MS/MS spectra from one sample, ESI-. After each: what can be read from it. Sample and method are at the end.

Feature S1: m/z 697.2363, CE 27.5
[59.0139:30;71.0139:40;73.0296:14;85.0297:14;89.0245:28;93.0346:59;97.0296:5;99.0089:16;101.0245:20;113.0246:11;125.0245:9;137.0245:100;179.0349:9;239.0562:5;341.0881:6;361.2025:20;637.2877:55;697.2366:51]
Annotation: Fragments with one fitting formula: 125.0245 C6H5O3-, 113.0246 C5H5O3-, 101.0245 C4H5O3-, 99.0089 C4H3O3-, 93.0346 C6H5O-, 89.0245 C3H5O3-, 85.0297 C4H5O2-, 73.0296 C3H5O2-, 71.0139 C3H3O2-, 59.0139 C2H3O2-. No confident formula. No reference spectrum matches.

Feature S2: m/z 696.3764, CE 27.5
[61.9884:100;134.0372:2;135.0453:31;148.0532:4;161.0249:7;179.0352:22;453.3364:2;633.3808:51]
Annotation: Candidate ion formulas, none certain: C39H54NO10-, score 0.23. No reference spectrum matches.

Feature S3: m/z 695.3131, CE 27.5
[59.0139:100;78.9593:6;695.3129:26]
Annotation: Fragments with one fitting formula: 59.0139 C2H3O2-. Candidate ion formulas, none certain: C42H48O7P-, score 0.15. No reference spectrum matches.

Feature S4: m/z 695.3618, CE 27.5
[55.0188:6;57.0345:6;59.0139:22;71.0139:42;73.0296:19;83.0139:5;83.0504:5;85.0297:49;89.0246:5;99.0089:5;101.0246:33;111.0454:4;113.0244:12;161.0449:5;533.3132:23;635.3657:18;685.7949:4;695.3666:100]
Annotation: Fragments with one fitting formula: 113.0244 C5H5O3-, 111.0454 C6H7O2-, 101.0246 C4H5O3-, 99.0089 C4H3O3-, 89.0246 C3H5O3-, 85.0297 C4H5O2-, 83.0504 C5H7O-, 83.0139 C4H3O2-, 73.0296 C3H5O2-, 71.0139 C3H3O2-, 59.0139 C2H3O2-, 57.0345 C3H5O-, 55.0188 C3H3O-. No confident formula. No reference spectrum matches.

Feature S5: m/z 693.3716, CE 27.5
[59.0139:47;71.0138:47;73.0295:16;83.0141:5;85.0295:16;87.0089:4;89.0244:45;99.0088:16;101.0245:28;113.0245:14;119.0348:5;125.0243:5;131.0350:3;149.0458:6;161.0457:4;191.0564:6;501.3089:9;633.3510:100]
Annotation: Precursor loses C2H4O2 to 633.3510. Fragments with one fitting formula: 149.0458 C5H9O5-, 125.0243 C6H5O3-, 113.0245 C5H5O3-, 101.0245 C4H5O3-, 99.0088 C4H3O3-, 89.0244 C3H5O3-, 85.0295 C4H5O2-, 83.0141 C4H3O2-, 73.0295 C3H5O2-, 71.0138 C3H3O2-, 59.0139 C2H3O2-. Candidate ion formulas, none certain: C33H57O15-, score 0.47. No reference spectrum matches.

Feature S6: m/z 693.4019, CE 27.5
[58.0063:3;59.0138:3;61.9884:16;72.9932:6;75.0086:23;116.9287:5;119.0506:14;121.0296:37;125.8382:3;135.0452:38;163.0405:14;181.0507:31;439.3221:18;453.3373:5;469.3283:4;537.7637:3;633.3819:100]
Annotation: Precursor loses C2H4O2 to 633.3819. Fragments with one fitting formula: 75.0086 C2H3O3-, 72.9932 C2HO3-. Candidate ion formulas, none certain: C42H53N4O5-, score 0.25. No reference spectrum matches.

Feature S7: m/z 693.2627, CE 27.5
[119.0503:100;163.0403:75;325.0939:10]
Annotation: Candidate ion formulas, none certain: C30H45O18-, score 0.23; C41H42O8P-, score 0.13. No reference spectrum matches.

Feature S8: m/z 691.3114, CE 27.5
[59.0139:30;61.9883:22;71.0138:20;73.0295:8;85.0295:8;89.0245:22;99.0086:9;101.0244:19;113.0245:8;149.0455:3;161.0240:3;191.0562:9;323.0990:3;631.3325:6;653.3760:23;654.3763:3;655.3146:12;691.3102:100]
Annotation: Fragments with one fitting formula: 149.0455 C5H9O5-, 113.0245 C5H5O3-, 101.0244 C4H5O3-, 99.0086 C4H3O3-, 89.0245 C3H5O3-, 85.0295 C4H5O2-, 73.0295 C3H5O2-, 71.0138 C3H3O2-, 59.0139 C2H3O2-. No confident formula. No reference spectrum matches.

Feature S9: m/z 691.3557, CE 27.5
[59.0138:8 C2H3O2-;61.9884:8;71.0140:7 C3H3O2-;73.0295:3;83.0504:4 C5H7O-;85.0296:3;89.0245:6 C3H5O3-;101.0244:5 C4H5O3-;135.0815:3;163.1133:3;201.1135:21 C10H17O4-;209.1187:100 C12H17O3-;227.1294:8 C12H19O4-;253.0928:6 C9H17O8-;631.3362:8 C31H51O13- (loss of C2H4O2)]
Annotation: Ion formula probably C33H55O15-.

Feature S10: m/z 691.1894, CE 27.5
[59.0140:2;85.0296:14 C4H5O2-;93.0346:6 C6H5O-;111.0456:4;119.0503:52 C8H7O-;127.0405:2;133.0299:2;135.0454:3;163.0403:65 C9H7O3-;165.0192:5 C8H5O4-;173.0457:5 C7H9O5-;180.0437:4;191.0201:2;191.0565:100 C7H11O6-;195.0664:7 C10H11O4-;337.0938:29 C16H17O8-;353.0873:6 C16H17O9-;469.1711:3]
Annotation: Likely formula C32H36O17 ([M-H]-, ion C32H35O17-). Likely class: Organooxygen compounds.

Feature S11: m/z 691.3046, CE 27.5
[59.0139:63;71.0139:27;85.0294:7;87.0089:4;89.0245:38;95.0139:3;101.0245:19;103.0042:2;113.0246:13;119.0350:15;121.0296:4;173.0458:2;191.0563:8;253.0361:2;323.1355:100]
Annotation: Fragments with one fitting formula: 119.0350 C4H7O4-, 113.0246 C5H5O3-, 101.0245 C4H5O3-, 89.0245 C3H5O3-, 85.0294 C4H5O2-, 71.0139 C3H3O2-, 59.0139 C2H3O2-. Candidate ion formulas, none certain: C28H51O19-, score 0.42; C29H47N4O15-, score 0.08. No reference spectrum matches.

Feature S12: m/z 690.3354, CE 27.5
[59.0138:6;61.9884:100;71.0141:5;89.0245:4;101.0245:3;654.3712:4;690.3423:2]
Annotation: Fragments with one fitting formula: 71.0141 C3H3O2-, 59.0138 C2H3O2-. Candidate ion formulas, none certain: C32H52NO15-, score 0.38. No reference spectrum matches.

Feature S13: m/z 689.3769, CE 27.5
[59.0139:24 C2H3O2-;61.9883:17;71.0138:34 C3H3O2-;73.0295:16 C3H5O2-;83.0140:7 C4H3O2-;85.0296:19 C4H5O2-;89.0244:14 C3H5O3-;96.9600:12;99.0090:6 C4H3O3-;101.0244:31 C4H5O3-;113.0245:18 C5H5O3-;161.0460:10 C6H9O5-;171.1027:5 C9H15O3-;191.0563:5 C7H11O6-;209.1187:9 C12H17O3-;335.2589:8 C21H35O3-;497.3123:7 C27H45O8-;629.3555:100 C32H53O12- (loss of C2H4O2)]
Annotation: Ion formula probably C34H57O14-.

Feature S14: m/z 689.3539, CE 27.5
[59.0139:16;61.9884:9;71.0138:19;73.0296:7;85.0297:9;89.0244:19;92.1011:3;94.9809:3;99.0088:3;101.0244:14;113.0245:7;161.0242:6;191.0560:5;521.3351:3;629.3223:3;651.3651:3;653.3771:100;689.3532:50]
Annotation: Precursor loses HCl to 653.3771. Fragments with one fitting formula: 113.0245 C5H5O3-, 101.0244 C4H5O3-, 89.0244 C3H5O3-, 85.0297 C4H5O2-, 73.0296 C3H5O2-, 71.0138 C3H3O2-, 59.0139 C2H3O2-. No confident formula. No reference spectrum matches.

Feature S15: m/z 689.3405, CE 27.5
[55.0191:3;59.0139:29 C2H3O2-;71.0139:35 C3H3O2-;73.0295:18 C3H5O2-;83.0140:8 C4H3O2-;85.0296:18 C4H5O2-;89.0245:22 C3H5O3-;95.0141:3;99.0088:11 C4H3O3-;101.0245:35 C4H5O3-;113.0246:17 C5H5O3-;131.0353:4;161.0457:6 C6H9O5-;191.0563:4 C7H11O6-;349.2392:22 C21H33O4-;511.2923:6 C27H43O9-;643.3347:100 C32H51O13- (loss of CH2O2);644.3361:4]
Annotation: Ion formula probably C33H53O15-.

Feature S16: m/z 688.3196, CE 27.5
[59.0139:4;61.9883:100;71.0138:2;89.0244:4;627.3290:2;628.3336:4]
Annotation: Candidate ion formulas, none certain: C32H50NO15-, score 0.45; C43H47NO5P-, score 0.08. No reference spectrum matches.

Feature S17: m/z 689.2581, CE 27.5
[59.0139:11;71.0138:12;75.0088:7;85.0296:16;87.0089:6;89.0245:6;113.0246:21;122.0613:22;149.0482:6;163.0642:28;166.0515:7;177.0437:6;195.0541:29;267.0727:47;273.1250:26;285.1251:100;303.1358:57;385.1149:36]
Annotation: Fragments with one fitting formula: 122.0613 C7H8NO-, 113.0246 C5H5O3-, 89.0245 C3H5O3-, 87.0089 C3H3O3-, 85.0296 C4H5O2-, 75.0088 C2H3O3-, 71.0138 C3H3O2-, 59.0139 C2H3O2-. No confident formula. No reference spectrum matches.

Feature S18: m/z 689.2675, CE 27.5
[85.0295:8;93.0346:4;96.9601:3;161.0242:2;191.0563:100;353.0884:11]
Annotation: Fragments with one fitting formula: 85.0295 C4H5O2-. Candidate ion formulas, none certain: C31H45O17-, score 0.48. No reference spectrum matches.

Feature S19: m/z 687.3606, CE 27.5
[55.0189:4 C3H3O-;57.0346:4;59.0139:23 C2H3O2-;61.9884:4;71.0138:35 C3H3O2-;73.0295:17 C3H5O2-;83.0138:7 C4H3O2-;85.0294:16 C4H5O2-;89.0246:14 C3H5O3-;92.1072:2;99.0088:8 C4H3O3-;101.0244:32 C4H5O3-;113.0245:13 C5H5O3-;125.0247:3;161.0457:9 C6H9O5-;333.2440:6 C21H33O3-;495.2967:6 C27H43O8-;627.3395:100 C32H51O12- (loss of C2H4O2)]
Annotation: Ion formula probably C34H55O14-.

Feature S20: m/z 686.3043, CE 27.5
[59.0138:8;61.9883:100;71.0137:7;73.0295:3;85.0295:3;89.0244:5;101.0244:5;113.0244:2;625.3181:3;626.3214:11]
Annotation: Fragments with one fitting formula: 101.0244 C4H5O3-, 71.0137 C3H3O2-, 59.0138 C2H3O2-. No confident formula. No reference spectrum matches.

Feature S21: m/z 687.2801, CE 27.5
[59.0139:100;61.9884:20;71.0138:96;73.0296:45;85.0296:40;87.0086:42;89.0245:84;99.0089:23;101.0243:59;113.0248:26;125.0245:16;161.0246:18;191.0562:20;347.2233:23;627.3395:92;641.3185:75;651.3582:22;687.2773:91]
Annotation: Fragments with one fitting formula: 125.0245 C6H5O3-, 113.0248 C5H5O3-, 101.0243 C4H5O3-, 99.0089 C4H3O3-, 89.0245 C3H5O3-, 87.0086 C3H3O3-, 85.0296 C4H5O2-, 73.0296 C3H5O2-, 71.0138 C3H3O2-, 59.0139 C2H3O2-. No confident formula. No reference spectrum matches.

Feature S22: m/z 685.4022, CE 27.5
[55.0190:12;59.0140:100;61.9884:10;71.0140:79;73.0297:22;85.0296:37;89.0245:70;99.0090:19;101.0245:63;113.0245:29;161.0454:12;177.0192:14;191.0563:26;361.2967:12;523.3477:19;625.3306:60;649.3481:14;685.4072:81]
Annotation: Precursor loses C12H20O10 to 361.2967. Candidate ion formulas, none certain: C32H61O15-, score 0.65; C33H57N4O11-, score 0.31. Under C32H61O15-: fragment formulas: 523.3477 C26H51O10-, 361.2967 C20H41O5-, 191.0563 C7H11O6-, 177.0192 C9H5O4-, 161.0454 C6H9O5-, 113.0245 C5H5O3-, 101.0245 C4H5O3-, 99.0090 C4H3O3-, 89.0245 C3H5O3-, 85.0296 C4H5O2-, 73.0297 C3H5O2-, 71.0140 C3H3O2-, 59.0140 C2H3O2-, 55.0190 C3H3O-. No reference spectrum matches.

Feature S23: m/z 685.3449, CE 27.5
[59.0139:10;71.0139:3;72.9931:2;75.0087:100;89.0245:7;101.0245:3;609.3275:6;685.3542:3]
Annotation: Candidate ion formulas, none certain: C34H53O14-, score 0.52. Under C34H53O14-: assigned ions: 609.3275 C32H49O11-, 89.0245 C3H5O3-, 75.0087 C2H3O3-, 59.0139 C2H3O2-. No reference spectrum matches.

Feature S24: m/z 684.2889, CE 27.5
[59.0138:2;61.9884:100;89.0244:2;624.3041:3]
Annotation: Candidate ion formulas, none certain: C32H46NO15-, score 0.24. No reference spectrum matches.

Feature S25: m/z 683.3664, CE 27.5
[55.0190:3;57.0346:3;59.0139:24 C2H3O2-;61.9885:3;71.0138:43 C3H3O2-;73.0294:16 C3H5O2-;83.0140:7 C4H3O2-;85.0295:26 C4H5O2-;87.0089:2;89.0245:11 C3H5O3-;95.0138:3;97.0292:3;99.0086:9 C4H3O3-;101.0245:38 C4H5O3-;113.0248:16 C5H5O3-;161.0460:3;491.3021:4 C28H43O7-;623.3422:100 C33H51O11- (loss of C2H4O2)]
Annotation: Ion formula probably C35H55O13-.

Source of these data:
Study organism: Crataegus pinnatifida
Instrument: Q Exactive
Study: Reference metabolome of Crataegus pinnatifida, several tissues, redundant spectra removed
